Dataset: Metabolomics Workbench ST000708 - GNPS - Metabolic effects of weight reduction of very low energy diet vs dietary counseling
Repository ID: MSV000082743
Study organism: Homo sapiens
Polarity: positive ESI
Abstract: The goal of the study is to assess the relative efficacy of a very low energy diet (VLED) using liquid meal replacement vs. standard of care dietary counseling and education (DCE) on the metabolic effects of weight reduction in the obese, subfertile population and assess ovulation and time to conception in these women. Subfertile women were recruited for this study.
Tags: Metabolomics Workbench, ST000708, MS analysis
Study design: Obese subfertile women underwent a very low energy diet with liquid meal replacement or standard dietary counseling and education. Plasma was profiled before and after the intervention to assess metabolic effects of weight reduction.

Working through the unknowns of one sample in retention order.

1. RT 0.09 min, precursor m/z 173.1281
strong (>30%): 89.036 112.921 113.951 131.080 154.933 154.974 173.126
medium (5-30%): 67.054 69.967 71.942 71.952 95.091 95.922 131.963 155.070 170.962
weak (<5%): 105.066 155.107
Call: Losses from the precursor: C3H6 to 131.080. Low-mass fragments fit 131.080 C5H11N2O2+, 67.054 C5H7+.

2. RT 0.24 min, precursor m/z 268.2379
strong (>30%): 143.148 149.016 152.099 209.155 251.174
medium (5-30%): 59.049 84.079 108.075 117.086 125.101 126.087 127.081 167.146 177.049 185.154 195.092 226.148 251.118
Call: Low-mass fragments fit 59.049 C3H7O+.

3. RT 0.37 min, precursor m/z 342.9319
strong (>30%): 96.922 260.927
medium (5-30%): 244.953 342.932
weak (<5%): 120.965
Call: Likely inorganic or metal-containing ion. Confidence 0.80.

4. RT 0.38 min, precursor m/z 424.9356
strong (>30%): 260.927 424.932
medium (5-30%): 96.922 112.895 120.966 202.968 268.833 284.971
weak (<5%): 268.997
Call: Likely inorganic or metal-containing ion. Confidence 0.80.

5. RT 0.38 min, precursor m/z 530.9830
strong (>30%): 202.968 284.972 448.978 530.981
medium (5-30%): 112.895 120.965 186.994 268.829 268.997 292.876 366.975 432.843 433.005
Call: Likely inorganic or metal-containing ion. Confidence 0.80.

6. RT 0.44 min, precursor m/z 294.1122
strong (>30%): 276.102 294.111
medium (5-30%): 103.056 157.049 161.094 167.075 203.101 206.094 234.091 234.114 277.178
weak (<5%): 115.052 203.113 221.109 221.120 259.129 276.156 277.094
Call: Ion formula C18H16NO3+; adduct and structure open. This scan alone may not settle the call.

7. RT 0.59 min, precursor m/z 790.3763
strong (>30%): 414.215 415.218 [C17H35O11+]
medium (5-30%): 387.179 [C22H27O6+] 404.207 [C22H30NO6+]
Call: Tentative composition C44H56NO12+. This ion alone may not settle the call. Confidence 0.70.

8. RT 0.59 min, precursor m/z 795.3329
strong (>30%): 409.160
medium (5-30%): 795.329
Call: Tentative composition C44H52NaO12+. This scan alone may not settle the call. Confidence 0.89.

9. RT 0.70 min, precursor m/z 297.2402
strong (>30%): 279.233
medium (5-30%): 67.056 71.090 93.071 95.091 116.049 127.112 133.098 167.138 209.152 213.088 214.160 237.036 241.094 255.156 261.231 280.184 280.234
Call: Tentative composition C18H33O3+. This scan alone may not settle the call.

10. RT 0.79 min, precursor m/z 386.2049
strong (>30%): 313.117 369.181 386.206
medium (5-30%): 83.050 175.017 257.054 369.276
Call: Candidate ion formulas, none certain: C21H28N3O4+ (67% of fragment height). Low-mass fragments fit 83.050 C5H7O+.

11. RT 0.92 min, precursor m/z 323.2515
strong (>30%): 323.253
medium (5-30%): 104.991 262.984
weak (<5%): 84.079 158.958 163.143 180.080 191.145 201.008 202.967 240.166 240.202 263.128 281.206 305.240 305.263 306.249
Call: Losses from the precursor: H2O to 305.240. Low-mass fragments fit 163.143 C7H19N2O2+.

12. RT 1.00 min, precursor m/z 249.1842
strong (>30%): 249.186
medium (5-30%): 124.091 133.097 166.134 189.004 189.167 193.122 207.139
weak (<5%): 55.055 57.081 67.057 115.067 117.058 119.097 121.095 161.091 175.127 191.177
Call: Tentative composition C16H25O2+. The call may need more than this one scan.

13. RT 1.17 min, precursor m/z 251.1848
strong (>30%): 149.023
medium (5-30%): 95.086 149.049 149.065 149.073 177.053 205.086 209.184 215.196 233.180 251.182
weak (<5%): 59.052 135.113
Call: Tentative composition C12H27O5+. The call may need more than this one scan. Some main peaks are unassigned, so the spectrum may be mixed.

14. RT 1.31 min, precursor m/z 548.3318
strong (>30%): 184.072 [C5H15NO4P+] 548.335 [C27H51NO8P+ precursor]
medium (5-30%): 505.233
weak (<5%): 124.997 185.077 487.222 513.343 531.351
Call: Tentative composition C27H51NO8P+. Confidence 0.82.

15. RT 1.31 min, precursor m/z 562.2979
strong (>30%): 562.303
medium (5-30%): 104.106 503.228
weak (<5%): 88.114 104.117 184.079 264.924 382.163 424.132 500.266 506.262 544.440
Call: Low-mass fragments fit 104.117 C4H14N3+, 104.106 C5H14NO+.
